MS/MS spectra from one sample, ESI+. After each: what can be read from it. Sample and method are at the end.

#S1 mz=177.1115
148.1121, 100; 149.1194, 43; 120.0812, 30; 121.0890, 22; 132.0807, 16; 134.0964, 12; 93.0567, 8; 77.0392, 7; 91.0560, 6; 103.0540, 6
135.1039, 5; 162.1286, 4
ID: Low-mass fragments fit 132.0807 C9H10N+. tR 490 s.

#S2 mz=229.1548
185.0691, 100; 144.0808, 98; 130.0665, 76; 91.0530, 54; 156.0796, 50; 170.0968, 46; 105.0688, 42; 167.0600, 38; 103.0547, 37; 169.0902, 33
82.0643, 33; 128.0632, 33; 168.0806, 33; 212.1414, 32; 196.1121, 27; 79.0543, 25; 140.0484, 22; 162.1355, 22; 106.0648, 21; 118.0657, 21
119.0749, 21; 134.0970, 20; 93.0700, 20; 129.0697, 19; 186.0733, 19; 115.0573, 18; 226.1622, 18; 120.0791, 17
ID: Low-mass fragments fit 93.0700 C7H9+, 79.0543 C6H7+. tR 486 s.

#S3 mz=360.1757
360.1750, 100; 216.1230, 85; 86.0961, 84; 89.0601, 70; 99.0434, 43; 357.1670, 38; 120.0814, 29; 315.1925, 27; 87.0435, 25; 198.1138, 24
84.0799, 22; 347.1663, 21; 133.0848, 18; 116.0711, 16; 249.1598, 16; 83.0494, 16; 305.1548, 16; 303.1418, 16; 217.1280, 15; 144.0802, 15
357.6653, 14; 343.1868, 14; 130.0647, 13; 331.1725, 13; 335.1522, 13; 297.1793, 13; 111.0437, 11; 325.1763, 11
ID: Low-mass fragments fit 120.0814 C8H10N+, 116.0711 C5H10NO2+, 89.0601 C4H9O2+, 87.0435 C4H7O2+, 86.0961 C5H12N+, 84.0799 C5H10N+. Tentative formulas, best first: C15H26N3O7+, score 0.10. tR 491 s.

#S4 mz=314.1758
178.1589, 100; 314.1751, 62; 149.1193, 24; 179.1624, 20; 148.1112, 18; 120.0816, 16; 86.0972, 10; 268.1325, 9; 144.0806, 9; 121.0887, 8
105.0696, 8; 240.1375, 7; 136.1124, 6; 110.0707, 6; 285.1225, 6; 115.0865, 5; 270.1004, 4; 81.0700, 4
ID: Low-mass fragments fit 136.1124 C9H14N+, 115.0865 C5H11N2O+, 86.0972 C5H12N+. Tentative formulas, best first: C19H24NO3+, score 0.27. tR 480 s.

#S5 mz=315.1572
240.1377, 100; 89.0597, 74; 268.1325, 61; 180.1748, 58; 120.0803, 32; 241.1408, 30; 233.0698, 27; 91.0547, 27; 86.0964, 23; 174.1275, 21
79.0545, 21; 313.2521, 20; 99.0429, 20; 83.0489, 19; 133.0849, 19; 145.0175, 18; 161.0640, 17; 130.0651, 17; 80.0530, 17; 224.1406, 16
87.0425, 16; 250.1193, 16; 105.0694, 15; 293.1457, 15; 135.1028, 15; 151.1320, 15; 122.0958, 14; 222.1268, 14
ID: Low-mass fragments fit 130.0651 C9H8N+, 91.0547 C7H7+, 89.0597 C4H9O2+, 87.0425 C4H7O2+, 86.0964 C5H12N+, 79.0545 C6H7+. tR 465 s.

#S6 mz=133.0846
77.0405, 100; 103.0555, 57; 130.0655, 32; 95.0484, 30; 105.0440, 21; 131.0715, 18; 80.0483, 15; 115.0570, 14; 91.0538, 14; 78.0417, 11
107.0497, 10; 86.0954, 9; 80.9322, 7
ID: Not annotated. tR 463 s.

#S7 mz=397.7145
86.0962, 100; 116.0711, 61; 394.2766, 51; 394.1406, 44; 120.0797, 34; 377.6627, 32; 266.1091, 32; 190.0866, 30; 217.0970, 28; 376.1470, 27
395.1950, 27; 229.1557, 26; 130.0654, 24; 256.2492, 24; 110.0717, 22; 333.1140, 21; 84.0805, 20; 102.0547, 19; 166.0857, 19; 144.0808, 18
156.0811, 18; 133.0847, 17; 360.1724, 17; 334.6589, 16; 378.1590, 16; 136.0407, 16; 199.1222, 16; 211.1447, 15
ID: Low-mass fragments fit 156.0811 C11H10N+, 130.0654 C9H8N+, 116.0711 C5H10NO2+, 102.0547 C4H8NO2+, 86.0962 C5H12N+, 84.0805 C5H10N+. tR 478 s.

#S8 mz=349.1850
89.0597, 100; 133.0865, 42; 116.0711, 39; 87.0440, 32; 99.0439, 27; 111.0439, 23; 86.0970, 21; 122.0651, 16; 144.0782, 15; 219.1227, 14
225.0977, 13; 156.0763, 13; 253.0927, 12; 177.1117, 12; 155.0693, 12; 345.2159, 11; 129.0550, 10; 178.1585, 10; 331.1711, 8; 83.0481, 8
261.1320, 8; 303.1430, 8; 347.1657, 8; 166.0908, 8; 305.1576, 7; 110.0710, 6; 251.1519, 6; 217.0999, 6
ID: Low-mass fragments fit 116.0711 C5H10NO2+, 89.0597 C4H9O2+, 87.0440 C4H7O2+, 86.0970 C5H12N+. Tentative formulas, best first: C17H25N4O4+, score 0.21. tR 490 s.

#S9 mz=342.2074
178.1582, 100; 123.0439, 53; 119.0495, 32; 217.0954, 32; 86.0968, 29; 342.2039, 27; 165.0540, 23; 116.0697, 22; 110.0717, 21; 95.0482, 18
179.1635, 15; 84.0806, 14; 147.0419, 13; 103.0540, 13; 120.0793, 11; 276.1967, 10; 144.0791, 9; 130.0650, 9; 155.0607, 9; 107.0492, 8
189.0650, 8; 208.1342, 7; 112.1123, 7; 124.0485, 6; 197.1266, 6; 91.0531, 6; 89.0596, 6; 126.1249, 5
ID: Low-mass fragments fit 116.0697 C5H10NO2+, 112.1123 C7H14N+, 89.0596 C4H9O2+, 86.0968 C5H12N+, 84.0806 C5H10N+. Tentative formulas, best first: C21H28NO3+, score 0.32. tR 470 s.

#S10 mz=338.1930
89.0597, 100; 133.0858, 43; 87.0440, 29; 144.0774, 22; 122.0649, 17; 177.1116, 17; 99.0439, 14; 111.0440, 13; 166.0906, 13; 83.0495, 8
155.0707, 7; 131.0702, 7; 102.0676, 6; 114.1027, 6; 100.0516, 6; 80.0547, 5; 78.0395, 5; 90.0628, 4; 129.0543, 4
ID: Low-mass fragments fit 89.0597 C4H9O2+, 87.0440 C4H7O2+. Tentative formulas, best first: C18H28NO5+, score 0.10. tR 489 s.

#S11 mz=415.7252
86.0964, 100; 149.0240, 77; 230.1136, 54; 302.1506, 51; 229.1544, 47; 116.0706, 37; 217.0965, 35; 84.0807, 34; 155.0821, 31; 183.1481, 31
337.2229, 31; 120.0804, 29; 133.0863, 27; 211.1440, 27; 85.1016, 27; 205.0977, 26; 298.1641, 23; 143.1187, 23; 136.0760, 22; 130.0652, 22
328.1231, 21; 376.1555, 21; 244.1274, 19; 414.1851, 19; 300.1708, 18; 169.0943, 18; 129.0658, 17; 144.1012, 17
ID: Low-mass fragments fit 130.0652 C9H8N+, 116.0706 C5H10NO2+, 86.0964 C5H12N+, 85.1016 C6H13+, 84.0807 C5H10N+. tR 479 s.

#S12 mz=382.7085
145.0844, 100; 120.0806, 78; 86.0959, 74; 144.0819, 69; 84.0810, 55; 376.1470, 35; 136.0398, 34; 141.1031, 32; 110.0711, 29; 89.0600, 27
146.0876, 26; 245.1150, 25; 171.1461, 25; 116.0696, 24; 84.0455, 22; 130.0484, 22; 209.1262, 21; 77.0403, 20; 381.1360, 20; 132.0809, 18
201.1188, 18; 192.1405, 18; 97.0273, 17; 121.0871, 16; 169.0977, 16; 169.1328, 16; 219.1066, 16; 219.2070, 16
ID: Low-mass fragments fit 132.0809 C9H10N+, 116.0696 C5H10NO2+, 89.0600 C4H9O2+, 86.0959 C5H12N+, 84.0810 C5H10N+, 84.0455 C4H6NO+. tR 475 s.

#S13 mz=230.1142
144.0820, 100; 170.0957, 100 (C12H12N+ loss of H5NaO2); 91.0542, 99 (C7H7+); 103.0530, 67; 168.0807, 62; 169.0864, 51; 105.0690, 43 (C8H9+); 171.1010, 38; 156.0813, 35 (C11H10N+ loss of CH7NaO2); 130.0663, 34 (C9H8N+)
189.0681, 27; 146.0621, 27; 79.0529, 26; 145.0741, 26; 117.0696, 25 (C9H9+); 84.0439, 25 (C4H6NO+); 185.0705, 24; 157.0839, 23; 158.0961, 23 (C11H12N+ loss of CH5NaO2); 188.1424, 22
203.0832, 21; 212.1449, 21; 119.0740, 21; 128.1069, 19 (C7H14NO+); 94.0644, 19 (C6H8N+); 227.1558, 19; 115.0533, 19; 165.0703, 19
ID: Tentative composition C12H17NNaO2+. tR 492 s.

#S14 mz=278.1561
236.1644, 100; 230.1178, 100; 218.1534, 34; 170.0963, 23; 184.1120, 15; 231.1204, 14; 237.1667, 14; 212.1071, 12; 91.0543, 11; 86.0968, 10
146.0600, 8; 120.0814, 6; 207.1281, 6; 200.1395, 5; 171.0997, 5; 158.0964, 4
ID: Low-mass fragments fit 120.0814 C8H10N+, 91.0543 C7H7+, 86.0968 C5H12N+. tR 484 s.

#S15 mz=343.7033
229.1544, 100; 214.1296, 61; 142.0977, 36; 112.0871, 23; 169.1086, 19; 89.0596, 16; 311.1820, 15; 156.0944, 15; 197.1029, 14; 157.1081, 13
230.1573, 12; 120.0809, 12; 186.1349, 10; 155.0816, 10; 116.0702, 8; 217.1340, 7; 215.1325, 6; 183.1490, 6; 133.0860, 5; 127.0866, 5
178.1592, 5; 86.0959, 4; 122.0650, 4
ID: Low-mass fragments fit 120.0809 C8H10N+, 116.0702 C5H10NO2+, 89.0596 C4H9O2+. tR 484 s.

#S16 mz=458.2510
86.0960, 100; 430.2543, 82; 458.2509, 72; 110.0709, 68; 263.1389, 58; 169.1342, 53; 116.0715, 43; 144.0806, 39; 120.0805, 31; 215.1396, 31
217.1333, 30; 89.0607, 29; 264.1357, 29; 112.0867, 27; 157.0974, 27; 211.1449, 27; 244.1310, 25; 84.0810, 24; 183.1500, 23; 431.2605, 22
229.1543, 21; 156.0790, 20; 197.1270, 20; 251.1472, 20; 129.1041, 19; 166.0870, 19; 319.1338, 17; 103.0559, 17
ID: Losses from the precursor: CO to 430.2543. Low-mass fragments fit 116.0715 C5H10NO2+, 89.0607 C4H9O2+, 86.0960 C5H12N+, 84.0810 C5H10N+. tR 482 s.

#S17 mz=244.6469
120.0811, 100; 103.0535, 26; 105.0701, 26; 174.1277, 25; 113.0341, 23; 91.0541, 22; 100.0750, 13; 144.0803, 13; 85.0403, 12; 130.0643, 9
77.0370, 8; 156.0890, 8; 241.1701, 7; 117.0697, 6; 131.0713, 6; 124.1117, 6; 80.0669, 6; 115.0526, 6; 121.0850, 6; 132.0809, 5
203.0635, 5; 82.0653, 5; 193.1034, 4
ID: Not annotated. tR 480 s.

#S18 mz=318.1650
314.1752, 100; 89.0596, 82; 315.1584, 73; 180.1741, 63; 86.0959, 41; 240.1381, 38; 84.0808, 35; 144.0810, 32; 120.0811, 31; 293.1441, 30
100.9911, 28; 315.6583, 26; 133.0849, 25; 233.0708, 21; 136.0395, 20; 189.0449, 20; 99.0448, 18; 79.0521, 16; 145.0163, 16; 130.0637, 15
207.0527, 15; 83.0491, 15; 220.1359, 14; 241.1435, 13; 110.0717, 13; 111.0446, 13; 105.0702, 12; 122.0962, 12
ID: Low-mass fragments fit 120.0811 C8H10N+, 105.0702 C8H9+, 89.0596 C4H9O2+, 86.0959 C5H12N+, 84.0808 C5H10N+. tR 464 s.

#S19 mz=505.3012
229.1543, 100 (C11H21N2O3+); 136.0756, 19 (C8H10NO+); 249.1589, 11 (C14H21N2O2+); 230.1576, 10; 86.0964, 9 (C5H12N+)
ID: [M+H]+ of C26H40N4O6; a weak lead is CCC(C)C(NC(=O)C1CCCN1C(=O)C(NC(=O)C(N)Cc1ccc(O)cc1)C(C)CC)C(=O)O or something close to it. Likely class: Polypeptides. tR 467 s.
Possible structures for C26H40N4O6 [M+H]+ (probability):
- CCC(C)C(NC(=O)C1CCCN1C(=O)C(NC(=O)C(N)Cc1ccc(O)cc1)C(C)CC)C(=O)O (0.38)
- CCC(C)C(NC(=O)C1CCCN1C(=O)C(CC(C)C)NC(=O)C(N)Cc1ccc(O)cc1)C(=O)O (in silico) (0.03)
- CCC(C)C(NC(=O)C(N)Cc1ccc(O)cc1)C(=O)N1CCCC1C(=O)NC(CC(C)C)C(=O)O (in silico) (0.03)
- something else (0.56)

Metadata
Species: Xenorhabdus eapokensis
MS platform: impact
Preparation in this study: Culture with XAD-16 resin extracted with n-butanol, dried, taken up in methanol, 1:10 dilution; UltiMate 3000 UPLC with Impact II qTOF, positive ESI, MeCN/0.1% formic acid gradient, MS/MS.
Study design: Crude butanol extract of Xenorhabdus eapokensis grown with Amberlite XAD-16 resin, screened by LC-MS/MS for tilivalline and analogs. The single run is analysed in a GNPS molecular network.
Run details: extract: n-butanol extract of XAD-16 resin; method: UPLC-ESI-qTOF Impact II, positive mode; material: bacterial culture extract
Title: Xenorhabdus eapokensis
